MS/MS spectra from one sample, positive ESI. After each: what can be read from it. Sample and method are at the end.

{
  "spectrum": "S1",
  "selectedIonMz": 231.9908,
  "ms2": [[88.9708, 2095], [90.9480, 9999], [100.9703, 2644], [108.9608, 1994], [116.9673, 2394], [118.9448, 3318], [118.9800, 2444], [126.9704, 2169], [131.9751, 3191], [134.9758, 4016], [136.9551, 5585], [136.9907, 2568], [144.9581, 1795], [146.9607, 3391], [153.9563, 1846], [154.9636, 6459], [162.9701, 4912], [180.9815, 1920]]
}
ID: Reads as inorganic or metal-containing ion. Observed at 1.0 min.

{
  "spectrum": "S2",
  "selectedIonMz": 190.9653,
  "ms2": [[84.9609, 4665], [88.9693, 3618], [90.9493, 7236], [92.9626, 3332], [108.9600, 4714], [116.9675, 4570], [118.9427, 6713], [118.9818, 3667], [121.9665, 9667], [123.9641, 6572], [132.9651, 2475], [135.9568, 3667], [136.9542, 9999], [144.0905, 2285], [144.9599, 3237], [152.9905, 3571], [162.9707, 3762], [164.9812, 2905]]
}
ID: Reads as inorganic or metal-containing ion. This scan alone may not settle the call. Observed at 1.1 min.

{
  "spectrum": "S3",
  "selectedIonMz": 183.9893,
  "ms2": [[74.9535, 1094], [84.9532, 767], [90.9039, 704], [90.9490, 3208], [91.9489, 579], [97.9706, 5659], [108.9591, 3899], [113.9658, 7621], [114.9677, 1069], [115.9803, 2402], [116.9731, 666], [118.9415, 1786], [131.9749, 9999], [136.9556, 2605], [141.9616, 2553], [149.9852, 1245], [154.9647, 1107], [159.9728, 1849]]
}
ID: Reads as inorganic or metal-containing ion. Observed at 1.0 min.

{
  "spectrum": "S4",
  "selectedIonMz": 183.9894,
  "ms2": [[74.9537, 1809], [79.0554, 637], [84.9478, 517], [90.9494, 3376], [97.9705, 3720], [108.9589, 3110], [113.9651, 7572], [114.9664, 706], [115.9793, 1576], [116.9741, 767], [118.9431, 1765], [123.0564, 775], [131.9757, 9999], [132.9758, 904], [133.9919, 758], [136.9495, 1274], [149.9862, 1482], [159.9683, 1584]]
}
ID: Reads as inorganic or metal-containing ion. Observed at 1.1 min.

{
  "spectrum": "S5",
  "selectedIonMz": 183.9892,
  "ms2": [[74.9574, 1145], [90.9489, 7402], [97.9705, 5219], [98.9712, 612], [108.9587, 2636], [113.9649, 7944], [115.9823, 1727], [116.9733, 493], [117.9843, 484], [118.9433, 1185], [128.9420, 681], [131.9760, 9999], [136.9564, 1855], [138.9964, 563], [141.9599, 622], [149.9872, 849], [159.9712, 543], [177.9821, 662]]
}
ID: Reads as inorganic or metal-containing ion. Observed at 1.1 min.

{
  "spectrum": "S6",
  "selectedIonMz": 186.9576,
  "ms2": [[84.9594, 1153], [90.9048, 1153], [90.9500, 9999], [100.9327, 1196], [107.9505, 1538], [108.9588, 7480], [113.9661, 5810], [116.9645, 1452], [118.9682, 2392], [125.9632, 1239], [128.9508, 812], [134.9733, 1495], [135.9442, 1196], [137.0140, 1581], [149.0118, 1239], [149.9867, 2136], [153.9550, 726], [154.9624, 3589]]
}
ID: Reads as inorganic or metal-containing ion. This scan alone may not settle the call. Observed at 1.0 min.

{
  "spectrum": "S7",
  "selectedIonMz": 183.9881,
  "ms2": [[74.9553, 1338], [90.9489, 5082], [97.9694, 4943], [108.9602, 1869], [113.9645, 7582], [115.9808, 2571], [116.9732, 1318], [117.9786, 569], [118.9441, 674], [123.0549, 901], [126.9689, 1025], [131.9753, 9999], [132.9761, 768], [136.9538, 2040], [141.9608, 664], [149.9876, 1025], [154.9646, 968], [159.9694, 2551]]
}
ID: Reads as inorganic or metal-containing ion. Observed at 1.1 min.

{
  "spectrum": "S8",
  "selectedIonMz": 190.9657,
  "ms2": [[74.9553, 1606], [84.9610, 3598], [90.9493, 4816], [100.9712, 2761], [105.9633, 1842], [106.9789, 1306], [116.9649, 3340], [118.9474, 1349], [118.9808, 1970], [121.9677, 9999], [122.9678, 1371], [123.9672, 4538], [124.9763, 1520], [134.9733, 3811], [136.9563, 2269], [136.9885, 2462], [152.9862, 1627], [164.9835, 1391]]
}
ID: Reads as inorganic or metal-containing ion. This scan alone may not settle the call. Observed at 1.0 min.

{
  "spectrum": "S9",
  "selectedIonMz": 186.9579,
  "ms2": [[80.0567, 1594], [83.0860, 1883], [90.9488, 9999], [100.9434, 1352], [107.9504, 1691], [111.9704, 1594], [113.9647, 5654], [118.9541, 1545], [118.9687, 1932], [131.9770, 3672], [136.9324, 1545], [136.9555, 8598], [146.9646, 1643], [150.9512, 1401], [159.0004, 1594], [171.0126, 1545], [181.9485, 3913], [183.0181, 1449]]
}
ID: Reads as inorganic or metal-containing ion. This scan alone may not settle the call. Observed at 1.0 min.

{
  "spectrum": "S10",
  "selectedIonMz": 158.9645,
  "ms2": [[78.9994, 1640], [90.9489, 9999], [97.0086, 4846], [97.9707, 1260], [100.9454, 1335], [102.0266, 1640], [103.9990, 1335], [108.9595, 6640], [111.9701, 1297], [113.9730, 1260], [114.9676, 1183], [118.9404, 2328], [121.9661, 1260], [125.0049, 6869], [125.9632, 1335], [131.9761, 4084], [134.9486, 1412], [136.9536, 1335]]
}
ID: Reads as inorganic or metal-containing ion. This scan alone may not settle the call. Observed at 1.1 min.

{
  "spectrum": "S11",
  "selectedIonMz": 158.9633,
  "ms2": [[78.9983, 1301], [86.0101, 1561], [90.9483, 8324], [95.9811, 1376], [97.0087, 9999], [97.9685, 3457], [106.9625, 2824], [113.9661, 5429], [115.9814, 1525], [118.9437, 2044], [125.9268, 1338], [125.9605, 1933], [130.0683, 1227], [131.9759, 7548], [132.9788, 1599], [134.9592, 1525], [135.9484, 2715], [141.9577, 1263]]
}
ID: Reads as inorganic or metal-containing ion. Observed at 1.0 min.

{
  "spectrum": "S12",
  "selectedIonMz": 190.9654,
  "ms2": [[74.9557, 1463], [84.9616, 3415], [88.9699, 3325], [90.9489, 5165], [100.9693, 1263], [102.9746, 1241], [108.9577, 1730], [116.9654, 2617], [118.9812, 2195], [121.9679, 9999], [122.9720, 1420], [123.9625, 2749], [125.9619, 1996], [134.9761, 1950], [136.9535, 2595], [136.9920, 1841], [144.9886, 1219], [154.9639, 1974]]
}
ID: Reads as inorganic or metal-containing ion. This scan alone may not settle the call. Observed at 1.1 min.

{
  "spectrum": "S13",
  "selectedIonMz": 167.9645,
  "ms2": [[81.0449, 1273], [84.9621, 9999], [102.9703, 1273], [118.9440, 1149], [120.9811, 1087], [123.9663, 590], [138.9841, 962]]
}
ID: Reads as inorganic or metal-containing ion. This scan alone may not settle the call. Observed at 1.0 min.

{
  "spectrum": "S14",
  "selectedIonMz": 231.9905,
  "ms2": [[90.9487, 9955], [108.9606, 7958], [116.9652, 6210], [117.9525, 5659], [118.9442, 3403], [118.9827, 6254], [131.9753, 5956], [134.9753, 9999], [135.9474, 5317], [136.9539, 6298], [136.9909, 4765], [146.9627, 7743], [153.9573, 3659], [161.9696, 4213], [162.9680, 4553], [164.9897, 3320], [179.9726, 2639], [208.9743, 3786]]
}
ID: Reads as inorganic or metal-containing ion. This scan alone may not settle the call. Observed at 1.0 min.

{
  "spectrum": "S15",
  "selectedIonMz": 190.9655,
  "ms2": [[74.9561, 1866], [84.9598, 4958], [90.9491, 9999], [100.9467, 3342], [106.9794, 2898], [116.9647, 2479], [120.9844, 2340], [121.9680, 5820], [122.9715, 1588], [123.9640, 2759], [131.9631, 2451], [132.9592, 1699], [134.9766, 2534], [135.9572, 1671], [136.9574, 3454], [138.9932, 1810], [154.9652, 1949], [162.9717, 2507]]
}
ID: Reads as inorganic or metal-containing ion. This scan alone may not settle the call. Observed at 1.0 min.

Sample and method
MS platform: maXis
Study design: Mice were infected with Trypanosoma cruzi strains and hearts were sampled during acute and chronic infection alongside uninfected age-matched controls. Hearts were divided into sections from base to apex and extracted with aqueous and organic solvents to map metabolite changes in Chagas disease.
Run type: blank
Data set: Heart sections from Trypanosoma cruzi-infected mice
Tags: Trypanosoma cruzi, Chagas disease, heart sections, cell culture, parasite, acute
